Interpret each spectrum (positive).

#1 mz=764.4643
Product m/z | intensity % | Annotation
87.0441 | 4 | 
89.0597 | 22 | C4H9O2+
113.0596 | 100 | C6H9O2+
133.0859 | 13 | C6H13O3+
157.0860 | 4 | 
177.1121 | 3 | 
Interpretation: [M+NH4]+ of C34H66O17; best candidate, uncertain: C=C(C)C(=O)OCCOCCOCCOCCOCCOCCOCCOCCOCCOCCOCCOCCOCCOCCOCCO. Confidence 0.63. RT = 3.2 min.
Candidates for C34H66O17 [M+NH4]+, with the chance of each: 0.63 C=C(C)C(=O)OCCOCCOCCOCCOCCOCCOCCOCCOCCOCCOCCOCCOCCOCCOCCO; 0.37 none of these

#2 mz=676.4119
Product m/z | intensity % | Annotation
89.0597 | 19 | C4H9O2+
113.0596 | 100 | C6H9O2+
133.0858 | 12 | C6H13O3+
157.0860 | 4 | 
Interpretation: [M+NH4]+ of C30H58O15; best candidate, uncertain: C=C(C)C(=O)OCCOCCOCCOCCOCCOCCOCCOCCOCCOCCOCCOCCOCCO. Confidence 0.63. RT = 3.1 min.
Candidates for C30H58O15 [M+NH4]+, with the chance of each: 0.63 C=C(C)C(=O)OCCOCCOCCOCCOCCOCCOCCOCCOCCOCCOCCOCCOCCO; 0.37 none of these

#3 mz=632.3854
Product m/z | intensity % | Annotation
89.0598 | 18 | C4H9O2+
113.0597 | 100 | C6H9O2+
133.0859 | 11 | C6H13O3+
157.0860 | 4 | 
Interpretation: [M+NH4]+ of C28H54O14; best candidate, uncertain: C=C(C)C(=O)OCCOCCOCCOCCOCCOCCOCCOCCOCCOCCOCCOCCO. Confidence 0.62. RT = 3.1 min.
Candidates for C28H54O14 [M+NH4]+, with the chance of each: 0.62 C=C(C)C(=O)OCCOCCOCCOCCOCCOCCOCCOCCOCCOCCOCCOCCO; 0.38 none of these

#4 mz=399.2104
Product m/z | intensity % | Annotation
105.0335 | 1 | C7H5O+
113.0597 | 3 | C6H9O2+
120.0808 | 2 | C8H10N+
125.0598 | 1 | C7H9O2+
127.0754 | 5 | C7H11O2+
134.0965 | 2 | C9H12N+
136.0757 | 1 | C8H10NO+
169.0860 | 4 | C9H13O3+
185.0808 | 2 | C9H13O4+
198.1124 | 1 | C10H16NO3+
202.0862 | 2 | C12H12NO2+
248.1646 | 5 | C15H22NO2+
269.1835 | 8 | C12H26N2NaO3+
293.1380 | 10 | C16H21O5+
313.1731 | 12 | C13H26N2NaO5+ loss of C4H6O2
321.1323 | 1 | 
339.1891 | 24 | C15H28N2NaO5+ loss of C2H4O2
353.1601 | 3 | 
356.1856 | 3 | 
366.1873 | 1 | 
382.1867 | 1 | 
399.2103 | 100 | C17H32N2NaO7+ (precursor)
Interpretation: Ion C17H32N2NaO7+, likely [M+Na]+ of C17H32N2O7; structure open. Class: Carboxylic acids and derivatives. A better scan would help confirm this. Confidence 0.85. RT = 3.2 min

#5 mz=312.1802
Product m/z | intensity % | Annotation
109.0648 | 5 | C7H9O+
110.0600 | 10 | C6H8NO+
112.0756 | 17 | C6H10NO+
120.0807 | 4 | 
136.0757 | 7 | C8H10NO+
137.0791 | 6 | 
192.1381 | 17 | C12H18NO+
206.1175 | 5 | C12H16NO2+
207.1209 | 14 | 
220.1333 | 100 | C13H18NO2+ loss of C3H8O3
248.1279 | 6 | C14H18NO3+ loss of C2H8O2
252.1592 | 27 | C14H22NO3+ loss of C2H4O2
267.1417 | 9 | 
280.1540 | 71 | C15H22NO4+ loss of CH4O
312.1788 | 4 | C16H26NO5+ (precursor)
Interpretation: Ion C16H26NO5+, likely [M+H]+ of C16H25NO5; structure open. Confidence 0.85. RT = 3.2 min.
Candidates for C16H25NO5 [M+H]+, with the chance of each: 0.37 COC(=O)CCCCc1onc(C)c1CCCCC(=O)OC; 0.63 none of these

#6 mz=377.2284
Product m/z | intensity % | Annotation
87.0441 | 100 | C4H7O2+
105.0335 | 31 | C7H5O+
135.1042 | 9 | 
136.1121 | 3 | 
150.0914 | 54 | C9H12NO+
151.0993 | 6 | 
168.1384 | 8 | C10H18NO+
255.1705 | 4 | C13H23N2O3+
257.1283 | 13 | 
273.1808 | 8 | C13H25N2O4+
362.1627 | 10 | 
Interpretation: Ion C17H33N2O7+, likely [M+H]+ of C17H32N2O7; structure open. Another ion of the same compound would help confirm this. Confidence 0.79. RT = 3.2 min

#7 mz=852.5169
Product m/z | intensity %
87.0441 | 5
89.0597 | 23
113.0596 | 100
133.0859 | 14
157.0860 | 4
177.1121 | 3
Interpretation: Fragments with one fitting formula: 133.0859 C6H13O3+, 113.0596 C6H9O2+, 89.0597 C4H9O2+. RT = 3.3 min

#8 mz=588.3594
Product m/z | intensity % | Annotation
89.0598 | 16 | C4H9O2+
113.0597 | 100 | C6H9O2+
133.0859 | 11 | C6H13O3+
157.0860 | 3 | 
Interpretation: [M+NH4]+ of C26H50O13; best candidate, uncertain: C=C(C)C(=O)OCCOCCOCCOCCOCCOCCOCCOCCOCCOCCOCCO. Confidence 0.69. RT = 3.0 min.
Candidates for C26H50O13 [M+NH4]+, with the chance of each: 0.69 C=C(C)C(=O)OCCOCCOCCOCCOCCOCCOCCOCCOCCOCCOCCO; 0.31 none of these

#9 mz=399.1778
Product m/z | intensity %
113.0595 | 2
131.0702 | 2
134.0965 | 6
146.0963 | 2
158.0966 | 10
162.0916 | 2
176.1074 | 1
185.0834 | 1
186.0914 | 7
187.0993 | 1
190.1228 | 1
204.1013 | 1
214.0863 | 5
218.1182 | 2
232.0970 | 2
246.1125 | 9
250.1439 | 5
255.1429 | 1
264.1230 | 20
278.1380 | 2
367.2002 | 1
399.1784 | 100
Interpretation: Ion formula C21H28NaO6+; adduct and structure open. Another ion of the same compound would help confirm this. RT = 3.1 min

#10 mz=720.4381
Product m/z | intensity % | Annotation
87.0441 | 3 | 
89.0597 | 19 | C4H9O2+
113.0596 | 100 | C6H9O2+
133.0858 | 13 | C6H13O3+
157.0860 | 4 | 
177.1121 | 3 | 
Interpretation: [M+NH4]+ of C32H62O16; best candidate, uncertain: C=C(C)C(=O)OCCOCCOCCOCCOCCOCCOCCOCCOCCOCCOCCOCCOCCOCCO. Confidence 0.63. RT = 3.2 min.
Candidates for C32H62O16 [M+NH4]+, with the chance of each: 0.63 C=C(C)C(=O)OCCOCCOCCOCCOCCOCCOCCOCCOCCOCCOCCOCCOCCOCCO; 0.37 none of these

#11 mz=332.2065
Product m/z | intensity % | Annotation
89.0598 | 51 | C4H9O2+
91.0542 | 4 | 
93.0699 | 14 | C7H9+
121.0648 | 100 | C8H9O+
133.0859 | 36 | C6H13O3+
147.0804 | 6 | C10H11O+
165.0911 | 45 | C10H13O2+
177.0912 | 3 | 
177.1123 | 5 | C8H17O4+
209.1172 | 18 | 
227.1278 | 3 | 
233.0810 | 3 | 
237.1122 | 5 | C13H17O4+ loss of C3H13NO2
255.1226 | 7 | C13H19O5+ loss of C3H11NO
283.1174 | 5 | 
297.1330 | 5 | 
315.1800 | 34 | C16H27O6+ loss of NH3
Interpretation: [M+NH4]+ of C16H26O6, probably 2-[2-[2-[2-(2-phenoxyethoxy)ethoxy]ethoxy]ethoxy]ethanol, OCCOCCOCCOCCOCCOc1ccccc1. Class: Phenol ethers. Confidence 0.76. RT = 3.0 min.
Candidates for C16H26O6 [M+NH4]+, with the chance of each: 0.76 2-[2-[2-[2-(2-phenoxyethoxy)ethoxy]ethoxy]ethoxy]ethanol, OCCOCCOCCOCCOCCOc1ccccc1; 0.24 none of these

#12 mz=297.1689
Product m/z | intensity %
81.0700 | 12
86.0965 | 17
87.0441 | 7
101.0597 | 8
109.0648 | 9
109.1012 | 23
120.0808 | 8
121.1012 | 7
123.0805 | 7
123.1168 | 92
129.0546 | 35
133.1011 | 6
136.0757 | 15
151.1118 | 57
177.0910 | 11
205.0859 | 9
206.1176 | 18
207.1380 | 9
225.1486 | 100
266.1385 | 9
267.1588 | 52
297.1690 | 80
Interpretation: Neutral losses: CH2O to 267.1588, C6H10O4 to 151.1118. Fragments with one fitting formula: 151.1118 C10H15O+, 136.0757 C8H10NO+, 133.1011 C10H13+, 129.0546 C6H9O3+, 123.1168 C9H15+, 123.0805 C8H11O+, 121.1012 C9H13+, 120.0808 C8H10N+, 109.1012 C8H13+, 109.0648 C7H9O+, 101.0597 C5H9O2+, 87.0441 C4H7O2+, 86.0965 C5H12N+, 81.0700 C6H9+. RT = 3.1 min

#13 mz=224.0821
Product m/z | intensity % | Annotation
120.0808 | 4 | 
179.0602 | 30 | C12H7N2+ loss of CH3NO
197.0708 | 5 | C12H9N2O+ loss of HCN
207.0553 | 100 | C13H7N2O+ loss of NH3
224.0821 | 56 | C13H10N3O+ (precursor)
Interpretation: [M+H]+ of C13H9N3O, probably phenazine-1-carboxamide, NC(=O)c1cccc2nc3ccccc3nc12. Confidence 0.86. RT = 2.9 min.
Candidates for C13H9N3O [M+H]+, with the chance of each: 0.86 phenazine-1-carboxamide, NC(=O)c1cccc2nc3ccccc3nc12; 0.14 none of these

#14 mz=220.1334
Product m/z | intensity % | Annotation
85.0650 | 6 | C5H9O+
99.0441 | 4 | C5H7O2+
109.0649 | 5 | C7H9O+
112.0758 | 50 | C6H10NO+
113.0598 | 3 | C6H9O2+
120.0810 | 6 | C8H10N+
122.0965 | 3 | C8H12N+ loss of C5H6O2
150.0914 | 4 | C9H12NO+ loss of C4H6O
160.0758 | 5 | C10H10NO+ loss of C3H8O
160.1122 | 13 | C11H14N+ loss of C2H4O2
178.1227 | 2 | 
188.1064 | 4 | C12H14NO+ loss of CH4O
202.1228 | 3 | C13H16NO+ loss of H2O
203.1432 | 2 | 
204.1466 | 35 | 
220.1337 | 100 | C13H18NO2+ (precursor)
Interpretation: Ion C13H18NO2+, likely [M+H]+ of C13H17NO2; structure open. Confidence 0.74. RT = 3.2 min.
Candidates for C13H17NO2 [M+H]+, with the chance of each: 0.33 N-(4-methylphenyl)-5-oxohexanamide, CC(=O)CCCC(=O)Nc1ccc(C)cc1; 0.05 N-benzyl-5-oxohexanamide, CC(=O)CCCC(=O)NCc1ccccc1; 0.62 none of these

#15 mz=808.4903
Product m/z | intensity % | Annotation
87.0441 | 4 | C4H7O2+
89.0597 | 22 | C4H9O2+
113.0596 | 100 | C6H9O2+
133.0859 | 13 | C6H13O3+
157.0860 | 4 | 
177.1121 | 3 | 
Interpretation: [M+NH4]+ of C36H70O18; best candidate, uncertain: C=C(C)C(=O)OCCOCCOCCOCCOCCOCCOCCOCCOCCOCCOCCOCCOCCOCCOCCOCCO. Confidence 0.66. RT = 3.2 min.
Candidates for C36H70O18 [M+NH4]+, with the chance of each: 0.66 C=C(C)C(=O)OCCOCCOCCOCCOCCOCCOCCOCCOCCOCCOCCOCCOCCOCCOCCOCCO; 0.34 none of these

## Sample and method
Organism or sample type: Homo sapiens
Acquired on: Q Exactive
Study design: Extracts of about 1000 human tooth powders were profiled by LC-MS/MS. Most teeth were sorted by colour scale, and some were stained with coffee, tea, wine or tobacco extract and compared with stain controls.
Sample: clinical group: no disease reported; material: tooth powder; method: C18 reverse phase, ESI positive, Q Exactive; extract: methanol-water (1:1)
Dataset: phase2 1000 teeth
MassIVE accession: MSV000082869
